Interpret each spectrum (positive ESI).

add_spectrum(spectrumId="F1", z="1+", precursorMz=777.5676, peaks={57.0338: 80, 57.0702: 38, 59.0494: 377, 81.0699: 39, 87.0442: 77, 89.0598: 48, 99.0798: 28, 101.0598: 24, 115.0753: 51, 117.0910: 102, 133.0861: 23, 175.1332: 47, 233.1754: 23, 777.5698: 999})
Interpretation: Best ion formula, uncertain: C40H82NaO12+. Another ion of the same compound would help confirm this. Eluted at 9.3 min.
Peaks:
  57.0338 = C3H5O+
  57.0702 = C4H9+
  59.0494 = C3H7O+
  81.0699 = C6H9+
  87.0442 = C4H7O2+
  89.0598 = C4H9O2+
  99.0798 = C6H11O+
  101.0598 = C5H9O2+
  115.0753 = C6H11O2+
  117.0910 = C6H13O2+
  133.0861 = C6H13O3+
  175.1332 = C9H19O3+
  233.1754 = C12H25O4+
  777.5698 = C40H82NaO12+ (precursor)

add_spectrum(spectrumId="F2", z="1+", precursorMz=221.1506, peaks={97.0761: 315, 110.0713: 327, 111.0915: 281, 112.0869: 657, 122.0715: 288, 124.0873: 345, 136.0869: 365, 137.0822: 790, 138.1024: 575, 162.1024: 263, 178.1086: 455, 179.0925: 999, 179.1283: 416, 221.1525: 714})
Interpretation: By mass alone: 162.1024 C9H12N3+, 138.1024 C7H12N3+, 137.0822 C6H9N4+, 136.0869 C7H10N3+, 124.0873 C6H10N3+, 122.0715 C6H8N3+, 112.0869 C5H10N3+, 110.0713 C5H8N3+. No formula scored well. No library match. Eluted at 10.7 min.

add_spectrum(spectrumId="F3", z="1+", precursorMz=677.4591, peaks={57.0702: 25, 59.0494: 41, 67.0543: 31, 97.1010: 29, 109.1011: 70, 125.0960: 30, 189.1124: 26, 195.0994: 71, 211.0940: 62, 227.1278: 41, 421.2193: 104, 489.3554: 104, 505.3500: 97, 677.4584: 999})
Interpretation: Best ion formula, uncertain: C37H66NaO9+. Eluted at 9.4 min.
Peaks:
  57.0702 = C4H9+
  59.0494 = C3H7O+
  67.0543 = C5H7+
  97.1010 = C7H13+
  109.1011 = C8H13+
  125.0960 = C8H13O+
  189.1124 = C9H17O4+
  195.0994 = C9H16NaO3+
  211.0940 = C9H16NaO4+
  227.1278 = C12H19O4+
  421.2193 = C21H34NaO7+
  505.3500 = C28H50NaO6+
  677.4584 = C37H66NaO9+ (precursor)

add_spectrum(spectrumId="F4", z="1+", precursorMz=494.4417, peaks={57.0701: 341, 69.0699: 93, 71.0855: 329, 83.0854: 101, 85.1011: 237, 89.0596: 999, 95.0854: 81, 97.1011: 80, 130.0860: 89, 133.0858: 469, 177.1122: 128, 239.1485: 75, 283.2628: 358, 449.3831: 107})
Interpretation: Likely formula C27H56O6 ([M+NH4]+, ion C27H60NO6+). This scan alone may not settle the call. Eluted at 8.5 min.
Structure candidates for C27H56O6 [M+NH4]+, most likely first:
  CCCCCCCCCCCCCCCCCOCCOCCOCCOCCOCCO (0.42)
  other (0.58)
Peaks:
  57.0701 = C4H9+
  69.0699 = C5H9+
  71.0855 = C5H11+
  83.0854 = C6H11+
  85.1011 = C6H13+
  95.0854 = C7H11+
  97.1011 = C7H13+
  239.1485 = C10H23O6+
  449.3831 = C25H53O6+

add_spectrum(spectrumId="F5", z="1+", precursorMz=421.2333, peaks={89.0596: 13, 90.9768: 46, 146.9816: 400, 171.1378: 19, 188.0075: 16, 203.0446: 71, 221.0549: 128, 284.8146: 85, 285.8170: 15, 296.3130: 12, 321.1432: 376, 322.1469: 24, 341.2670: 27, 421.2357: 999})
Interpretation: Candidate ion formulas, none certain: C18H39NaO7P+ (72% of fragment height). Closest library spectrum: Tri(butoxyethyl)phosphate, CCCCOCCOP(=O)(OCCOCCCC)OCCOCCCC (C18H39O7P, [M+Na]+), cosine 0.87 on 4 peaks; too weak to name it. Eluted at 12.0 min.

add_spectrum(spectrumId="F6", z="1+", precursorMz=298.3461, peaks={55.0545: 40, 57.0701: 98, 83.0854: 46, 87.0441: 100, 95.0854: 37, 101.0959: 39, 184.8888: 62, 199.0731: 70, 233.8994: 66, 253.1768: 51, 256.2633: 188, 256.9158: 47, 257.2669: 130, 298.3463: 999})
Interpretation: Best ion formula, uncertain: C20H44N+. This scan alone may not settle the call. Eluted at 9.3 min.

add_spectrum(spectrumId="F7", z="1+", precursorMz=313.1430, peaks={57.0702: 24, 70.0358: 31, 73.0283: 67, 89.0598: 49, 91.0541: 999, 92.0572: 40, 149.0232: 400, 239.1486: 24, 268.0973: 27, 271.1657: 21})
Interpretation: [M+H]+ of C19H20O4; a weak lead is Benzyl butyl phthalate, CCCCOC(=O)c1ccccc1C(=O)OCc1ccccc1 or something close to it. Likely class: Benzene and substituted derivatives. Eluted at 9.7 min.
Structure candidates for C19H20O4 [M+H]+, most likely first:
  Benzyl butyl phthalate, CCCCOC(=O)c1ccccc1C(=O)OCc1ccccc1 (0.69)
  other (0.31)
Peaks:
  73.0283 = C3H5O2+
  91.0541 = C7H7+
  149.0232 = C8H5O3+

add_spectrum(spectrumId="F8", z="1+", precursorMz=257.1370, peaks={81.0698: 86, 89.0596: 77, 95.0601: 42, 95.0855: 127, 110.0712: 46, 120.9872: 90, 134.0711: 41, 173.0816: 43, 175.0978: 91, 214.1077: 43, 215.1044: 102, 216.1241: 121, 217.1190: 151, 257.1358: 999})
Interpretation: Neutral losses: C6H10O5 to 95.0855. By mass alone: 134.0711 C7H8N3+, 110.0712 C5H8N3+, 95.0855 C7H11+, 95.0601 C5H7N2+, 89.0596 C4H9O2+, 81.0698 C6H9+. No formula scored well. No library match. Eluted at 11.9 min.

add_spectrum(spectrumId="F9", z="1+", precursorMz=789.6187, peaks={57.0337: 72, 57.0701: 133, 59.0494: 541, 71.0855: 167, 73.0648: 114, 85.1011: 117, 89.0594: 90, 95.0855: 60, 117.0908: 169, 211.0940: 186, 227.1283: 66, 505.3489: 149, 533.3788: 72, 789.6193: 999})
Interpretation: Best ion formula, uncertain: C46H86NaO8+. Eluted at 10.3 min.
Peaks:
  57.0337 = C3H5O+
  57.0701 = C4H9+
  59.0494 = C3H7O+
  71.0855 = C5H11+
  73.0648 = C4H9O+
  85.1011 = C6H13+
  95.0855 = C7H11+
  117.0908 = C6H13O2+
  211.0940 = C9H16NaO4+
  227.1283 = C12H19O4+
  505.3489 = C28H50NaO6+
  789.6193 = C46H86NaO8+ (precursor)

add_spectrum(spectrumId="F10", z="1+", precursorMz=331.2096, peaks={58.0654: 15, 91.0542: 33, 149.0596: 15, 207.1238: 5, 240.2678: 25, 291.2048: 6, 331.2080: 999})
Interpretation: By mass alone: 91.0542 C7H7+, 58.0654 C3H8N+. No formula scored well. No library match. Eluted at 12.0 min.

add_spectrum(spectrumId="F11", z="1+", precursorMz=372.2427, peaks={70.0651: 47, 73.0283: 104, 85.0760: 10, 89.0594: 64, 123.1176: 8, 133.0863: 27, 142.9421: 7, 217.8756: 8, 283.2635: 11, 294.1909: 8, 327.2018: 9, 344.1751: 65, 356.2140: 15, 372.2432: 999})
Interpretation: Best ion formula, uncertain: C25H30N3+. Eluted at 10.5 min.

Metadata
Source given for the study: built environment
Mass spectrometer: Q Exactive
Study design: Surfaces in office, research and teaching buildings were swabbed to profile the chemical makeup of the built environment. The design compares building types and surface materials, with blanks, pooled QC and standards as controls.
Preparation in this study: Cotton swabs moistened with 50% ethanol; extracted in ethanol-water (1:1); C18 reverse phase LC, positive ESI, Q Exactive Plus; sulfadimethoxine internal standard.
Material: cloth surface swab
Surface location: floor_by_exit
Method: C18 positive ESI Q Exactive Plus
Setting: research building
Extract: 50% ethanol
Dataset: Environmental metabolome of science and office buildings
